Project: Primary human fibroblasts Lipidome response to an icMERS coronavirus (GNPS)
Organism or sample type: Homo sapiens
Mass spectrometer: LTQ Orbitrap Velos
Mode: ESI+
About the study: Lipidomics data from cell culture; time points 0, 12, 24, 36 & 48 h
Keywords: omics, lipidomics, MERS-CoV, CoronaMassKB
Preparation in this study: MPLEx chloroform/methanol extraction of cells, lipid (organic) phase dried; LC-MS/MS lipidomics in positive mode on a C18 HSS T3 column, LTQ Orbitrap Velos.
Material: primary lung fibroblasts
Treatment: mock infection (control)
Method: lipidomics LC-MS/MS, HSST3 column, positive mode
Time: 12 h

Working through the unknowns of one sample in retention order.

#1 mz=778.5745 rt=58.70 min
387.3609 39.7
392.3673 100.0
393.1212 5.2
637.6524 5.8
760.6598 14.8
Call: Ion formula C45H81NO7P+; adduct and structure open. A better scan would help confirm this.
Peaks: 387.3609 C27H47O+

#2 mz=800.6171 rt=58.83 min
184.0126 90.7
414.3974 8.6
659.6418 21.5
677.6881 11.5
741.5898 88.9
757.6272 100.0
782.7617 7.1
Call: Tentative composition C45H87NO8P+. A better scan would help confirm this. Much of the strong signal is not assigned to this ion.

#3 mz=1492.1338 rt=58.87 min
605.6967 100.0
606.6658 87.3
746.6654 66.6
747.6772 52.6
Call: Tentative composition C82H161N2O16P2+. Another ion of the same compound would help confirm this. Much of the strong signal is not assigned to this ion.

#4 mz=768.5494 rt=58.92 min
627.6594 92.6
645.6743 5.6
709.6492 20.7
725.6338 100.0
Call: Ion formula C41H80NNaO8P+; adduct and structure open. A better scan would help confirm this. Much of the strong signal is not assigned to this ion.

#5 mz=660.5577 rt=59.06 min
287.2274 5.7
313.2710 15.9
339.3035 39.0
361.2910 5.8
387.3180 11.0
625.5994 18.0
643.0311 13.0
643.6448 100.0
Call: Tentative composition C41H74NO5+. A better scan would help confirm this. Much of the strong signal is not assigned to this ion.

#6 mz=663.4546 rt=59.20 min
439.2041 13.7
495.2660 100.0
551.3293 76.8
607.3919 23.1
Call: Likely Tris(2,4-di-tert-butylphenyl)phosphate, CC(C)(C)c1ccc(OP(=O)(Oc2ccc(C(C)(C)C)cc2C(C)(C)C)Oc2ccc(C(C)(C)C)cc2C(C)(C)C)c(C(C)(C)C)c1 or a close isomer (C42H63O4P, [M+H]+). Likely class: Organic phosphoric acids and derivatives.
Peaks: 439.2041 C26H32O4P+; 495.2660 C30H40O4P+; 551.3293 C34H48O4P+; 607.3919 C38H56O4P+ (loss of C4H8)
Chance of each structure for C42H63O4P [M+H]+: Tris(2,4-di-tert-butylphenyl)phosphate, CC(C)(C)c1ccc(OP(=O)(Oc2ccc(C(C)(C)C)cc2C(C)(C)C)Oc2ccc(C(C)(C)C)cc2C(C)(C)C)c(C(C)(C)C)c1 (0.40); tris(3,5-ditert-butylphenyl) phosphate, CC(C)(C)c1cc(OP(=O)(Oc2cc(C(C)(C)C)cc(C(C)(C)C)c2)Oc2cc(C(C)(C)C)cc(C(C)(C)C)c2)cc(C(C)(C)C)c1 (0.04); something else (0.56)

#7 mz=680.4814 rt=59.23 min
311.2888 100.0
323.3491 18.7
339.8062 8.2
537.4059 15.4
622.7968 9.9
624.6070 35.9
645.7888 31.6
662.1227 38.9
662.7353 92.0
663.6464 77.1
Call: Tentative composition C42H67NO4P+. Another ion of the same compound would help confirm this.

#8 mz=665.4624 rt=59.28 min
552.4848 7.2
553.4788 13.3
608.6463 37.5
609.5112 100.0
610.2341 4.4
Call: Tentative composition C42H64O4P+. What was isolated is the M+2 isotope of that ion.

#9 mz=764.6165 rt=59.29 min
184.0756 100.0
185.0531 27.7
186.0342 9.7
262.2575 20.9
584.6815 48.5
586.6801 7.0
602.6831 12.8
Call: Tentatively the lipid PC O-34:0;O (C42H86NO8P, [M+H]+).

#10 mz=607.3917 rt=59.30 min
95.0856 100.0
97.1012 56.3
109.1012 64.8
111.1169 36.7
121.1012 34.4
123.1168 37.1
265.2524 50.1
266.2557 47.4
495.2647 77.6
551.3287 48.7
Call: Ion C38H56O4P+, likely [M+H]+ of C38H55O4P; structure open.
Peaks: 95.0856 C7H11+; 97.1012 C7H13+; 109.1012 C8H13+; 111.1169 C8H15+; 121.1012 C9H13+; 123.1168 C9H15+; 265.2524 C18H33O+; 495.2647 C30H40O4P+; 551.3287 C34H48O4P+ (loss of C4H8)
Chance of each structure for C38H55O4P [M+H]+: CC(C)(C)c1ccc(OP(=O)(Oc2ccc(C(C)(C)C)cc2C(C)(C)C)Oc2ccc(C(C)(C)C)cc2C(C)(C)C)cc1 (in silico) (0.15); (2-tert-butylphenyl) bis(2,4-ditert-butylphenyl) phosphate, CC(C)(C)c1ccc(OP(=O)(Oc2ccccc2C(C)(C)C)Oc2ccc(C(C)(C)C)cc2C(C)(C)C)c(C(C)(C)C)c1 (0.06); something else (0.79)

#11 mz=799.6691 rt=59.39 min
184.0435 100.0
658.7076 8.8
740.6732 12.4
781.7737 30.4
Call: Ion C46H92N2O6P+, likely [M+H]+ of C46H91N2O6P; structure open. A better scan would help confirm this.

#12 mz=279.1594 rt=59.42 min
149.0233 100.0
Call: Tentatively Dibutyl phthalate, CCCCOC(=O)c1ccccc1C(=O)OCCCC or a related isomer (C16H22O4, [M+H]+). Likely class: Benzene and substituted derivatives.
Peaks: 149.0233 C8H5O3+
Chance of each structure for C16H22O4 [M+H]+: Dibutyl phthalate, CCCCOC(=O)c1ccccc1C(=O)OCCCC (0.52); Diisobutyl phthalate, CC(C)COC(=O)c1ccccc1C(=O)OCC(C)C (0.07); MEHP, CCCCC(CC)COC(=O)c1ccccc1C(=O)O (0.05); something else (0.36)

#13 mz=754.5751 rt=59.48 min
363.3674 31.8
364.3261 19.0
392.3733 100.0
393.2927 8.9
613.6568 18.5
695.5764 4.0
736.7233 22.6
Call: Ion formula C43H81NO7P+; adduct and structure open. A better scan would help confirm this. Much of the strong signal is not assigned to this ion.

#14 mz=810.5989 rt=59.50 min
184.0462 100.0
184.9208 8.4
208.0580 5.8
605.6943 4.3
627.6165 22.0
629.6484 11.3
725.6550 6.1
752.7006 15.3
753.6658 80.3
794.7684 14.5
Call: Tentative composition C46H85NO8P+.

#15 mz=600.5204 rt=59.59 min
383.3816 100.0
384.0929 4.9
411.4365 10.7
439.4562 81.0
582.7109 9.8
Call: Ion formula C35H70NO6+; adduct and structure open. A better scan would help confirm this. Much of the strong signal is not assigned to this ion.

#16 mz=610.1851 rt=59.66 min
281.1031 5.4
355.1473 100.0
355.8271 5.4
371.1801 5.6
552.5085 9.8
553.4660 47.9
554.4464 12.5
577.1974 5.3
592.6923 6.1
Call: Likely siloxane background ion. A better scan would help confirm this.

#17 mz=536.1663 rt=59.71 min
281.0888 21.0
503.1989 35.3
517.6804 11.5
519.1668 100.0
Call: Likely siloxane background ion. A better scan would help confirm this.

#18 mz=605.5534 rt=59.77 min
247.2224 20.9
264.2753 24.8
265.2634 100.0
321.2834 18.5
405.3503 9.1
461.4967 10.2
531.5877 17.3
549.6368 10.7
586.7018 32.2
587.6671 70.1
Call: Tentative composition C39H73O4+. A better scan would help confirm this.

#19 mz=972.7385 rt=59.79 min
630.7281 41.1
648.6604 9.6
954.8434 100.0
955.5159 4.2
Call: Ion formula C54H102NO13+; adduct and structure open. A better scan would help confirm this. Much of the strong signal is not assigned to this ion.

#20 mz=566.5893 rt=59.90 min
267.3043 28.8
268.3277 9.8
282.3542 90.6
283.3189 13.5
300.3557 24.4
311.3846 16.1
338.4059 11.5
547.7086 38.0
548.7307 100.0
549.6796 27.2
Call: Ion formula C37H76NO2+; adduct and structure open. A better scan would help confirm this.

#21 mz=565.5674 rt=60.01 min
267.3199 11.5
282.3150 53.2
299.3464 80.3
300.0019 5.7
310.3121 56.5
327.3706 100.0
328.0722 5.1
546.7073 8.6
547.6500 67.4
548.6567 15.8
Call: Tentative composition C36H73N2O2+.

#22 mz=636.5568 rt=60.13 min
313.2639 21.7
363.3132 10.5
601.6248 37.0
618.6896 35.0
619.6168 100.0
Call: Likely inorganic or metal-containing ion.

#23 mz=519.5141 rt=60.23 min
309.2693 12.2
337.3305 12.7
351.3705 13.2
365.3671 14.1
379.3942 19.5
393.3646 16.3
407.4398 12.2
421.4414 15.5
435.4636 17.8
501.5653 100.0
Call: Tentative composition C35H67O2+. A better scan would help confirm this. Much of the strong signal is not assigned to this ion.

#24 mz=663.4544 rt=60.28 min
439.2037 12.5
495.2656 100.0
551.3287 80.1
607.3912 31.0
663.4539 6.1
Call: Likely Tris(2,4-di-tert-butylphenyl)phosphate, CC(C)(C)c1ccc(OP(=O)(Oc2ccc(C(C)(C)C)cc2C(C)(C)C)Oc2ccc(C(C)(C)C)cc2C(C)(C)C)c(C(C)(C)C)c1 or a close isomer (C42H63O4P, [M+H]+). Likely class: Organic phosphoric acids and derivatives.
Peaks: 439.2037 C26H32O4P+; 495.2656 C30H40O4P+; 551.3287 C34H48O4P+; 607.3912 C38H56O4P+ (loss of C4H8); 663.4539 C42H64O4P+ precursor
Chance of each structure for C42H63O4P [M+H]+: Tris(2,4-di-tert-butylphenyl)phosphate, CC(C)(C)c1ccc(OP(=O)(Oc2ccc(C(C)(C)C)cc2C(C)(C)C)Oc2ccc(C(C)(C)C)cc2C(C)(C)C)c(C(C)(C)C)c1 (0.40); tris(3,5-ditert-butylphenyl) phosphate, CC(C)(C)c1cc(OP(=O)(Oc2cc(C(C)(C)C)cc(C(C)(C)C)c2)Oc2cc(C(C)(C)C)cc(C(C)(C)C)c2)cc(C(C)(C)C)c1 (0.04); something else (0.56)

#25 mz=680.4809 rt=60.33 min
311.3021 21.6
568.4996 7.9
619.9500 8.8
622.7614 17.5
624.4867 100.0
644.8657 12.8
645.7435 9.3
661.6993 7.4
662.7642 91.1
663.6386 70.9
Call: Tentative composition C42H67NO4P+. Another ion of the same compound would help confirm this.

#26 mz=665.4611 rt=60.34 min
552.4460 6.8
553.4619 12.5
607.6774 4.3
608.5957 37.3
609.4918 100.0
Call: Ion formula C42H64O4P+; adduct and structure open. What was isolated is the M+2 isotope of that ion.

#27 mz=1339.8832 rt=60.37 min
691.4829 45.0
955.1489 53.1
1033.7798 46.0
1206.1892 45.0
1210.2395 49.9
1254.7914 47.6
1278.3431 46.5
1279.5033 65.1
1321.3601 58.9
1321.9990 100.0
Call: Tentative composition C68H127N2O23+. Another ion of the same compound would help confirm this. Much of the strong signal is not assigned to this ion.

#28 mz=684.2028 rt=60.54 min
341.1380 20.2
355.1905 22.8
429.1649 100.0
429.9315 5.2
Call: Likely siloxane background ion. A better scan would help confirm this.

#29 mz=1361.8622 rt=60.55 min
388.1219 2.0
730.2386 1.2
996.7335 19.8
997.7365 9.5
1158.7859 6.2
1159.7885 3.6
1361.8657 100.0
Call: Ion C68H126N2NaO23+, likely [M+Na]+ of C68H126N2O23; structure open.
Peaks: 1158.7859 C60H113NNaO18+; 1361.8657 C68H126N2NaO23+ precursor
Chance of each structure for C68H126N2O23 [M+Na]+: Gb4Cer d18:1/24:0, CCCCCCCCCCCCCC=CC(O)C(COC1OC(CO)C(OC2OC(CO)C(OC3OC(CO)C(O)C(OC4OC(CO)C(O)C(O)C4NC(C)=O)C3O)C(O)C2O)C(O)C1O)NC(=O)CCCCCCCCCCCCCCCCCCCCCCC (0.12); something else (0.88)

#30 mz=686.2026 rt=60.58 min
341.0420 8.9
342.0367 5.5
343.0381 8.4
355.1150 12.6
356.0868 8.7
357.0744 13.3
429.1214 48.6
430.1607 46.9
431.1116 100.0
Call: Likely siloxane background ion. A better scan would help confirm this.
